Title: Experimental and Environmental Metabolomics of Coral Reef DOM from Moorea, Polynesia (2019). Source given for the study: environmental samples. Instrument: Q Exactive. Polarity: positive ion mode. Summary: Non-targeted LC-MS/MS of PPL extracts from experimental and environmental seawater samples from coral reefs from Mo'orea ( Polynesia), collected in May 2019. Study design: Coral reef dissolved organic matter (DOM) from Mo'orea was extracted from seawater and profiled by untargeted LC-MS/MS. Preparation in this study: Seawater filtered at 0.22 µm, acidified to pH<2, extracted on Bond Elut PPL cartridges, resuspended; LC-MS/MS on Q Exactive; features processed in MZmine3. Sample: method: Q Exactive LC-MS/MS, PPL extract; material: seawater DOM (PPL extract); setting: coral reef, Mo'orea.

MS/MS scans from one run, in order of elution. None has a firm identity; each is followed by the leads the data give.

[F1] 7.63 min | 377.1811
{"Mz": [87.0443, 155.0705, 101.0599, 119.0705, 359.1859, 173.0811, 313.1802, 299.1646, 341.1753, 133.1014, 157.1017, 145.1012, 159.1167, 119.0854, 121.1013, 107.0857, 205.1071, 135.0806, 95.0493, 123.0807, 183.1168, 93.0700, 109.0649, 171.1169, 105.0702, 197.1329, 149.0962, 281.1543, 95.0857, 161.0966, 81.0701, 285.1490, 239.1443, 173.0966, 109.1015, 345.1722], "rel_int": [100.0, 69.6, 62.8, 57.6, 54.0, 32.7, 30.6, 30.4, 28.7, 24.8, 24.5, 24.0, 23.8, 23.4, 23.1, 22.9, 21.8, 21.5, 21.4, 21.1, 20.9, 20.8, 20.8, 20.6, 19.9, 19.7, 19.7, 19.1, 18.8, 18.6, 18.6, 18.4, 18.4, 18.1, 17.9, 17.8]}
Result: Best ion formula, uncertain: C17H29O9+. Estimated probability 0.67.
Peak assignments: 81.0701 = C6H9+ | 87.0443 = C4H7O2+ | 93.0700 = C7H9+ | 95.0493 = C6H7O+ | 95.0857 = C7H11+ | 101.0599 = C5H9O2+ | 105.0702 = C8H9+ | 107.0857 = C8H11+ | 109.0649 = C7H9O+ | 109.1015 = C8H13+ | 119.0705 = C5H11O3+ | 119.0854 = C9H11+ | 121.1013 = C9H13+ | 123.0807 = C8H11O+ | 133.1014 = C10H13+ | 135.0806 = C9H11O+ | 145.1012 = C11H13+ | 149.0962 = C10H13O+ | 155.0705 = C8H11O3+ | 157.1017 = C12H13+ | 159.1167 = C12H15+ | 161.0966 = C11H13O+ | 171.1169 = C13H15+ | 173.0811 = C8H13O4+ | 173.0966 = C12H13O+ | 183.1168 = C14H15+ | 197.1329 = C15H17+ | 205.1071 = C9H17O5+

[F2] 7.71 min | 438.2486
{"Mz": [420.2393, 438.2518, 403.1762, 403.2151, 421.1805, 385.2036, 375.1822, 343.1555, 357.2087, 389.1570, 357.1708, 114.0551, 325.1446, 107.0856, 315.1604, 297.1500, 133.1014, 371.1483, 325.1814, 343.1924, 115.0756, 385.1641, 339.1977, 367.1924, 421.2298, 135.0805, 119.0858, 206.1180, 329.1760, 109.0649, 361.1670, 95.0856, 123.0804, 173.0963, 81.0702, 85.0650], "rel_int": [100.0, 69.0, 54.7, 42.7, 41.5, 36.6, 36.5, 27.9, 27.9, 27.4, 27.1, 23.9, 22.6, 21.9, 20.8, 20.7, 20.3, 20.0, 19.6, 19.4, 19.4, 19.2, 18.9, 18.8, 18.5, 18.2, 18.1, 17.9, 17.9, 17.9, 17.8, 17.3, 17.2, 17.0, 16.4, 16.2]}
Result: Losses from the precursor: H2O to 420.2393. By mass alone: 135.0805 C9H11O+, 133.1014 C10H13+, 123.0804 C8H11O+, 119.0858 C9H11+, 115.0756 C6H11O2+, 114.0551 C5H8NO2+, 109.0649 C7H9O+, 107.0856 C8H11+, 95.0856 C7H11+, 85.0650 C5H9O+, 81.0702 C6H9+.

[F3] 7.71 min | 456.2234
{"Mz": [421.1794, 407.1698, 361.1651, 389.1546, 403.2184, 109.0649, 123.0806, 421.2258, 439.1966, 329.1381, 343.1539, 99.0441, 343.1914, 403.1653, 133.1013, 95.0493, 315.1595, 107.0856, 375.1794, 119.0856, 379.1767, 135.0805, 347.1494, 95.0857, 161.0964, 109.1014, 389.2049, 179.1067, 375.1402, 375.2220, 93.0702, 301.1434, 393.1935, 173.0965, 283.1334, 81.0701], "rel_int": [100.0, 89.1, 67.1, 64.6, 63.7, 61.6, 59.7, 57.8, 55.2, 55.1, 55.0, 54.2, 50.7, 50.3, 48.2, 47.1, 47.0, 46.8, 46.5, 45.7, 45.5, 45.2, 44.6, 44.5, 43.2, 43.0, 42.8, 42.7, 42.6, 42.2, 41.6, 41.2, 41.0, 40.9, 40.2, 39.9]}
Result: The ion is C22H34NO9+. Estimated probability 1.00.
Peak assignments: 81.0701 = C6H9+ | 93.0702 = C7H9+ | 95.0493 = C6H7O+ | 95.0857 = C7H11+ | 99.0441 = C5H7O2+ | 107.0856 = C8H11+ | 109.0649 = C7H9O+ | 109.1014 = C8H13+ | 119.0856 = C9H11+ | 123.0806 = C8H11O+ | 133.1013 = C10H13+ | 135.0805 = C9H11O+ | 161.0964 = C11H13O+ | 173.0965 = C12H13O+ | 179.1067 = C11H15O2+ | 315.1595 = C19H23O4+ | 329.1381 = C19H21O5+ | 343.1539 = C20H23O5+ | 343.1914 = C21H27O4+ | 347.1494 = C19H23O6+ | 361.1651 = C20H25O6+ | 375.1794 = C21H27O6+ | 379.1767 = C20H27O7+ | 389.2049 = C18H31NO8+• | 407.1698 = C21H27O8+ | 439.1966 = C22H31O9+

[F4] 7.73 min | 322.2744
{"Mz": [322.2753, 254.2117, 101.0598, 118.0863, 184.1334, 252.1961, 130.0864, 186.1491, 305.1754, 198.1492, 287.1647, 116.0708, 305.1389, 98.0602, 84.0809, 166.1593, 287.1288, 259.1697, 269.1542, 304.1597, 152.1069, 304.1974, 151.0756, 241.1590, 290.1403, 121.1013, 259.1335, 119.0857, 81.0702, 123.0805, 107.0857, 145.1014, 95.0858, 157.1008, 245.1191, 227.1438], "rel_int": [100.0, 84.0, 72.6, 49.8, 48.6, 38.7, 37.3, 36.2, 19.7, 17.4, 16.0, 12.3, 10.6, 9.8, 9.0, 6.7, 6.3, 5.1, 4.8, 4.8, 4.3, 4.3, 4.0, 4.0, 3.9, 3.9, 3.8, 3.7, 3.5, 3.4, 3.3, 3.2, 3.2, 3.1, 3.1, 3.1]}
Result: C20H36NO2+; most likely C20H35NO2 as [M+H]+. No structure assigned. Estimated probability 0.88.
Peak assignments: 81.0702 = C6H9+ | 84.0809 = C5H10N+ | 98.0602 = C5H8NO+ | 101.0598 = C5H9O2+ | 116.0708 = C5H10NO2+ | 118.0863 = C5H12NO2+ | 119.0857 = C9H11+ | 121.1013 = C9H13+ | 123.0805 = C8H11O+ | 130.0864 = C6H12NO2+ | 151.0756 = C9H11O2+ | 152.1069 = C9H14NO+ | 166.1593 = C11H20N+ | 184.1334 = C10H18NO2+ | 186.1491 = C10H20NO2+ | 198.1492 = C11H20NO2+ | 252.1961 = C15H26NO2+ | 254.2117 = C15H28NO2+ | 322.2753 = C20H36NO2+ precursor

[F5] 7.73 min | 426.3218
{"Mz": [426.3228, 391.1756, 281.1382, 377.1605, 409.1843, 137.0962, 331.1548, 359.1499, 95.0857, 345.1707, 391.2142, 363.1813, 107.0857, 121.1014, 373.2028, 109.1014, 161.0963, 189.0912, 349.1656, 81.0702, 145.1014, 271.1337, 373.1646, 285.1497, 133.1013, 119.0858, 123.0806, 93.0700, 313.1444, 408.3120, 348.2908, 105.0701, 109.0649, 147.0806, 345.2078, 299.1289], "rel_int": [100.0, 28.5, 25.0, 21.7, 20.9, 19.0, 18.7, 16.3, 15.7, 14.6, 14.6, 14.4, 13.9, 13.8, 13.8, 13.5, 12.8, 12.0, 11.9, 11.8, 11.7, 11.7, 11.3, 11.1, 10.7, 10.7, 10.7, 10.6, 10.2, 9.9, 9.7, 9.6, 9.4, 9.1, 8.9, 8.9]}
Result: Best ion formula, uncertain: C24H44NO5+.

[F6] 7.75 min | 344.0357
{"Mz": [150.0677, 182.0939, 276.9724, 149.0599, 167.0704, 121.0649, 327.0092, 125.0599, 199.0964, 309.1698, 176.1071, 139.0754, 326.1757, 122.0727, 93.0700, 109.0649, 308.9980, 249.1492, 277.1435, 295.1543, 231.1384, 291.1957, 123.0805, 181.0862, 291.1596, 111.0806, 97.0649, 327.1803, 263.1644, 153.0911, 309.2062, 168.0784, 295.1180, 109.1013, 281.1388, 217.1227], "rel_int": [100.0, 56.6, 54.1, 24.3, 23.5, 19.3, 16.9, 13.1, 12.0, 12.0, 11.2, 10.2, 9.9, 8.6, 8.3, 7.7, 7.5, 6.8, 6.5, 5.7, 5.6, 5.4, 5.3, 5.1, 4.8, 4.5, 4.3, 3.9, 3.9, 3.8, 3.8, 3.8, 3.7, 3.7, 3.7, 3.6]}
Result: Losses from the precursor: NH3 to 327.0092. By mass alone: 125.0599 C7H9O2+, 123.0805 C8H11O+, 121.0649 C8H9O+, 109.0649 C7H9O+, 93.0700 C7H9+. Ranked ion formulas (unconfirmed): C14H15ClNO5S+ (score 0.33, explains 83%).

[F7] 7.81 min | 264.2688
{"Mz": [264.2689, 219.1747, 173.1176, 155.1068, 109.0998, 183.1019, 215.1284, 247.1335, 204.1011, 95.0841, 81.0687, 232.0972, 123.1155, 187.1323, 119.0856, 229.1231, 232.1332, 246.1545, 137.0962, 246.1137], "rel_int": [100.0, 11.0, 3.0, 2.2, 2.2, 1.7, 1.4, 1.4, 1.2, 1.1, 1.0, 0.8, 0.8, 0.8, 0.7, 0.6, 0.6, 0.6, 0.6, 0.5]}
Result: Best ion formula, uncertain: C18H34N+. Another ion of the same compound would help confirm this.

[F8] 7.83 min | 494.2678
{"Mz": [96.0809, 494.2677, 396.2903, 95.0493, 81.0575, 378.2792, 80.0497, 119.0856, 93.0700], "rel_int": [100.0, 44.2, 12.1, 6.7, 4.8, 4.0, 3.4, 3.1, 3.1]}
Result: Losses from the precursor: H3PO4 to 396.2903. By mass alone: 96.0809 C6H10N+, 95.0493 C6H7O+.

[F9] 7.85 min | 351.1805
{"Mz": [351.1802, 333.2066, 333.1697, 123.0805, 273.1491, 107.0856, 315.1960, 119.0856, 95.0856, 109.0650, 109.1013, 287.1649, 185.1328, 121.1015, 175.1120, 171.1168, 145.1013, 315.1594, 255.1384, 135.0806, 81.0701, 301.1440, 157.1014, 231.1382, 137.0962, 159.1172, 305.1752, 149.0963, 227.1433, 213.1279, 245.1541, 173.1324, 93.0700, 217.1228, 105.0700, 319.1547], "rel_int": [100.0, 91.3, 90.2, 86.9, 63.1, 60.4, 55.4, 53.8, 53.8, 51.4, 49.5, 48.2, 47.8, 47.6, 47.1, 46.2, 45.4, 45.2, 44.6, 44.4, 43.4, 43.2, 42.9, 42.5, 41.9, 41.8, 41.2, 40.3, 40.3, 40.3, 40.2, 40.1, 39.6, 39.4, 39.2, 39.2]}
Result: C19H27O6+; most likely C19H26O6 as [M+H]+. No structure assigned. Estimated probability 0.84.
Peak assignments: 81.0701 = C6H9+ | 93.0700 = C7H9+ | 95.0856 = C7H11+ | 105.0700 = C8H9+ | 107.0856 = C8H11+ | 109.0650 = C7H9O+ | 109.1013 = C8H13+ | 119.0856 = C9H11+ | 121.1015 = C9H13+ | 123.0805 = C8H11O+ | 135.0806 = C9H11O+ | 137.0962 = C9H13O+ | 145.1013 = C11H13+ | 149.0963 = C10H13O+ | 157.1014 = C12H13+ | 159.1172 = C12H15+ | 171.1168 = C13H15+ | 173.1324 = C13H17+ | 175.1120 = C12H15O+ | 185.1328 = C14H17+ | 213.1279 = C15H17O+ | 217.1228 = C14H17O2+ | 227.1433 = C16H19O+ | 231.1382 = C15H19O2+ | 245.1541 = C16H21O2+ | 255.1384 = C17H19O2+ | 273.1491 = C17H21O3+ | 287.1649 = C18H23O3+ | 301.1440 = C18H21O4+ | 305.1752 = C18H25O4+ | 315.1594 = C19H23O4+ | 319.1547 = C18H23O5+ | 333.1697 = C19H25O5+ | 351.1802 = C19H27O6+ precursor

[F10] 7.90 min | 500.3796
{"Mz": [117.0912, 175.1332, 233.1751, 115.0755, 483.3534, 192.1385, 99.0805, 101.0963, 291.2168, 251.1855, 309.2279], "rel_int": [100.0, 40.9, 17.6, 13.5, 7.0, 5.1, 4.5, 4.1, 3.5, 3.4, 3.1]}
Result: [M+NH4]+ of C24H50O9, probably PPG (8), CC(O)COC(C)COC(C)COC(C)COC(C)COC(C)COC(C)COC(C)CO. Class: Organooxygen compounds. Estimated probability 0.76.
Possible structures for C24H50O9 [M+NH4]+ (probability): PPG (8), CC(O)COC(C)COC(C)COC(C)COC(C)COC(C)COC(C)COC(C)CO (0.76) | OCCCOCCCOCCCOCCCOCCCOCCCOCCCOCCCO (0.05) | CC(O)COC(C)COC(C)COC(C)COCC(C)OCC(C)OCC(C)OCC(C)O (0.04) | other (0.15)
Peak assignments: 99.0805 = C6H11O+ | 101.0963 = C6H13O+ | 115.0755 = C6H11O2+ | 117.0912 = C6H13O2+ | 175.1332 = C9H19O3+ | 192.1385 = C12H18NO+ | 233.1751 = C12H25O4+ | 483.3534 = C24H51O9+

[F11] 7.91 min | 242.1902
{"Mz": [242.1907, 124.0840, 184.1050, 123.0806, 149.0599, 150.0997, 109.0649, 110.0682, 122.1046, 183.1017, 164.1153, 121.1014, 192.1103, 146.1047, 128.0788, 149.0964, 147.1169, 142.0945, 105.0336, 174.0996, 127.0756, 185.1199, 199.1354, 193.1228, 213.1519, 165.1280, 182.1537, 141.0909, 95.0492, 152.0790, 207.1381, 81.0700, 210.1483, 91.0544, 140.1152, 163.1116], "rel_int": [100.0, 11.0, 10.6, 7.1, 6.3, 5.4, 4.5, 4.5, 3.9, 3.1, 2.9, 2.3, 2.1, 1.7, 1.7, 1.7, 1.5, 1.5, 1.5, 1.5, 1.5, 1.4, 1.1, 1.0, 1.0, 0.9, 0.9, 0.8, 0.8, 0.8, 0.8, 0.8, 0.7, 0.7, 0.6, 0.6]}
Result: Best ion formula, uncertain: C17H24N+. This scan alone may not settle the call.

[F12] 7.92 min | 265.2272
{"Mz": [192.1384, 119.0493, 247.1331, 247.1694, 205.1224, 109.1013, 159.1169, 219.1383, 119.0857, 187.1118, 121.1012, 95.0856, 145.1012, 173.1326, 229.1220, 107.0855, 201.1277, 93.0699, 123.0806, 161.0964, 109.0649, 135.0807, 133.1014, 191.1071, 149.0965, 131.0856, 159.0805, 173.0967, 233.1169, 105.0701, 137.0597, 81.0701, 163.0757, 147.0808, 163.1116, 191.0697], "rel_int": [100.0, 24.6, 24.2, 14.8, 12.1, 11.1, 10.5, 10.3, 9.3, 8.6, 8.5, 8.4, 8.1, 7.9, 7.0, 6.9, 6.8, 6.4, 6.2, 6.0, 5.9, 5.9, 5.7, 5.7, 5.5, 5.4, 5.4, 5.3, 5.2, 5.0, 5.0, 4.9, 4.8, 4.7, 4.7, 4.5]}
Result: Best ion formula, uncertain: C16H29N2O+. This spectrum alone may not be enough to confirm it. Estimated probability 0.52.
Peak assignments: 81.0701 = C6H9+ | 93.0699 = C7H9+ | 95.0856 = C7H11+ | 105.0701 = C8H9+ | 107.0855 = C8H11+ | 109.0649 = C7H9O+ | 109.1013 = C8H13+ | 119.0493 = C8H7O+ | 119.0857 = C9H11+ | 121.1012 = C9H13+ | 123.0806 = C8H11O+ | 131.0856 = C10H11+ | 133.1014 = C10H13+ | 135.0807 = C9H11O+ | 145.1012 = C11H13+ | 149.0965 = C10H13O+ | 163.1116 = C11H15O+ | 173.1326 = C13H17+ | 192.1384 = C12H18NO+

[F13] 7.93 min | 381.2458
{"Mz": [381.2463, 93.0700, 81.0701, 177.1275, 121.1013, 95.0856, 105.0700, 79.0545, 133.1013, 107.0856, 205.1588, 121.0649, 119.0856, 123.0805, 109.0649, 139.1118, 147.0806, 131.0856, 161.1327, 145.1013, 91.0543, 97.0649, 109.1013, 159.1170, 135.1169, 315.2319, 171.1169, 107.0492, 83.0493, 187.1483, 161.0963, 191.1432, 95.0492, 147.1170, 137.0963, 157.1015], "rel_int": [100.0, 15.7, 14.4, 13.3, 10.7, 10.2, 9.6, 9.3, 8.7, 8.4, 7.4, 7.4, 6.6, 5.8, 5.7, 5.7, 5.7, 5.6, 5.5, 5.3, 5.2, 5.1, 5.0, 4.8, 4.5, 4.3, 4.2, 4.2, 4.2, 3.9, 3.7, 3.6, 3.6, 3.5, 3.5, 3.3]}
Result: Ranked ion formulas (unconfirmed): C22H37O3S+ (score 0.55, explains 100%). Under C22H37O3S+: peaks explained: 315.2319 C21H31O2+, 205.1588 C14H21O+, 191.1432 C13H19O+, 187.1483 C14H19+, 177.1275 C12H17O+, 171.1169 C13H15+, 161.1327 C12H17+, 161.0963 C11H13O+, 159.1170 C12H15+, 157.1015 C12H13+, 147.1170 C11H15+, 147.0806 C10H11O+, 145.1013 C11H13+, 139.1118 C9H15O+, 137.0963 C9H13O+, 135.1169 C10H15+, 133.1013 C10H13+, 131.0856 C10H11+, 123.0805 C8H11O+, 121.1013 C9H13+, 121.0649 C8H9O+, 119.0856 C9H11+, 109.1013 C8H13+, 109.0649 C7H9O+, 107.0856 C8H11+, 107.0492 C7H7O+, 105.0700 C8H9+, 97.0649 C6H9O+, 95.0856 C7H11+, 95.0492 C6H7O+, 93.0700 C7H9+, 91.0543 C7H7+, 83.0493 C5H7O+, 81.0701 C6H9+, 79.0545 C6H7+.

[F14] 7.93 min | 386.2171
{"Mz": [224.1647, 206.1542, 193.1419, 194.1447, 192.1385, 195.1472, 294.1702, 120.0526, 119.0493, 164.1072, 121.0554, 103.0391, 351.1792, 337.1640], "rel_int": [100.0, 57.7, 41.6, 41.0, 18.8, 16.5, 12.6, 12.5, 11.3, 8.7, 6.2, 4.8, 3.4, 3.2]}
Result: C19H32NO7+; most likely C19H31NO7 as [M+H]+. No structure assigned. This scan alone may not settle the call. Estimated probability 0.82.
Peak assignments: 103.0391 = C4H7O3+ | 119.0493 = C8H7O+ | 164.1072 = C10H14NO+ | 192.1385 = C12H18NO+ | 206.1542 = C13H20NO+ | 224.1647 = C13H22NO2+ | 294.1702 = C16H24NO4+

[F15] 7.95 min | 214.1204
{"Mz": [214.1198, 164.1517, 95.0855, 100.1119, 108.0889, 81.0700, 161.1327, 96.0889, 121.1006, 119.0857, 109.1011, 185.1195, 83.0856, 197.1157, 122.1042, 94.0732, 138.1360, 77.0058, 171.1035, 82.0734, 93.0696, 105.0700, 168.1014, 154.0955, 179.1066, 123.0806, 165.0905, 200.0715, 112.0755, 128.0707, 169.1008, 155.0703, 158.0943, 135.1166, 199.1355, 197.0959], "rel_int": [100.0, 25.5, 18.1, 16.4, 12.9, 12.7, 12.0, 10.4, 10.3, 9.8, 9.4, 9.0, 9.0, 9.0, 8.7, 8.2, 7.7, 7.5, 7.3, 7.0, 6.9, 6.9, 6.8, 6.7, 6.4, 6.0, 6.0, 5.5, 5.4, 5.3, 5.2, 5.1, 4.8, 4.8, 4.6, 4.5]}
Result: Best ion formula, uncertain: C12H17NNaO+. This scan alone may not settle the call.

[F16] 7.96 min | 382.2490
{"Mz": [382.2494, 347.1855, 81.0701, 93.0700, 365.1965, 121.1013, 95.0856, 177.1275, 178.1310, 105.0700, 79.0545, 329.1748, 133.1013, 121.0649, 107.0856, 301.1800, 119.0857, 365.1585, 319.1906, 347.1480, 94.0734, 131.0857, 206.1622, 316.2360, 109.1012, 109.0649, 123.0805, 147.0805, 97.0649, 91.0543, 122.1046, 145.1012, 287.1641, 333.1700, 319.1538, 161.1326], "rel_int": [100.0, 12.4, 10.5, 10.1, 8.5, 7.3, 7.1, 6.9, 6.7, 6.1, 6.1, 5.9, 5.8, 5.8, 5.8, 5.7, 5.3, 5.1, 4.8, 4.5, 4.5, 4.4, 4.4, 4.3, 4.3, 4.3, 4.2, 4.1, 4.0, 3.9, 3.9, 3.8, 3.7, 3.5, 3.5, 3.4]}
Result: By mass alone: 161.1326 C12H17+, 145.1012 C11H13+, 133.1013 C10H13+, 131.0857 C10H11+, 123.0805 C8H11O+, 121.1013 C9H13+, 121.0649 C8H9O+, 119.0857 C9H11+, 109.1012 C8H13+, 109.0649 C7H9O+, 107.0856 C8H11+, 105.0700 C8H9+, 97.0649 C6H9O+, 95.0856 C7H11+, 93.0700 C7H9+, 91.0543 C7H7+, 81.0701 C6H9+, 79.0545 C6H7+.
